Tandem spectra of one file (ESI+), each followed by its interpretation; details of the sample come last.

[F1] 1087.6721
184.073(100) C5H15NO4P+
104.107(93) C5H14NO+
86.097(73) C5H12N+
84.081(25) C5H10N+
125.000(24) C2H6O4P+
568.339(21)
520.339(21)
120.081(15) C8H10N+
518.322(15)
110.072(15)
129.102(13) C6H13N2O+
84.045(13) C4H6NO+
590.321(13)
146.982(12)
138.055(10) C7H8NO2+
136.076(9) C8H10NO+
591.325(7)
519.325(7)
531.248(6)
91.055(6) C7H7+
459.248(6)
569.343(6)
105.111(5)
521.343(5)
98.985(4) H4O4P+
185.077(4)
592.334(4)
126.055(4)
Interpretation: Tentatively the lipid LPC 20:4 (C28H50NO7P, [2M+H]+). This ion alone may not settle the call. RT 2.8 min.

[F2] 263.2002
263.200(100) precursor
93.070(90) C7H9+
91.055(78) C7H7+
81.070(78) C6H9+
105.070(74) C8H9+
67.055(68) C5H7+
79.055(65) C6H7+
119.086(64) C9H11+
95.086(48) C7H11+
133.101(47) C10H13+
107.086(44) C8H11+
69.070(40) C5H9+
55.055(34) C4H7+
121.101(31) C9H13+
147.117(28) C11H15+
131.085(27) C10H11+
57.071(26) C4H9+
117.070(26) C9H9+
161.133(25) C12H17+
135.117(23) C10H15+
245.189(22)
109.101(20) C8H13+
175.111(19) C12H15O+
145.101(18) C11H13+
161.096(17) C11H13O+
83.086(17) C6H11+
203.179(17) C15H23+
147.080(17) C10H11O+
Interpretation: Tentatively the lipid FA 17:3;O (C17H28O3, [M+H-H2O]+). RT 2.8 min.

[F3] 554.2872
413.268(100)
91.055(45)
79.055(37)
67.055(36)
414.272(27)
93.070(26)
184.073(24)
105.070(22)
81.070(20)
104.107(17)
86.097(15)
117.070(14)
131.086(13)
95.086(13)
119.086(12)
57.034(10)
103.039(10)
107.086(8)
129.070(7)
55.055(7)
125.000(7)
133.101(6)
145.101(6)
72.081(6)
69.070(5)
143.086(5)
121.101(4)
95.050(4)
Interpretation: Losses from the precursor: C2H8NO4P to 413.268. By mass alone: 145.101 C11H13+, 133.101 C10H13+, 131.086 C10H11+, 129.070 C10H9+, 119.086 C9H11+, 117.070 C9H9+, 107.086 C8H11+, 105.070 C8H9+, 104.107 C5H14NO+, 103.039 C4H7O3+, 95.086 C7H11+, 93.070 C7H9+, 91.055 C7H7+, 86.097 C5H12N+, 81.070 C6H9+, 79.055 C6H7+, 72.081 C4H10N+, 67.055 C5H7+, 57.034 C3H5O+, 55.055 C4H7+. Commonly read as 104.107 (choline), 91.055 (benzyl or tropylium), though other structures fit. Formula candidates: C28H45NO8P+, score 0.39. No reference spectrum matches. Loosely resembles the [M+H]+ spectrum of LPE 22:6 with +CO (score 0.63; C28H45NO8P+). RT 2.8 min.

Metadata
Source: Mus musculus
Mass spectrometer: Q Exactive
Extract: methanol-water (1:1)
Method: C8 column, positive mode, Q Exactive
Latitude and longitude as deposited: 35.19 N, 97.44 W
Material: heart slices
Data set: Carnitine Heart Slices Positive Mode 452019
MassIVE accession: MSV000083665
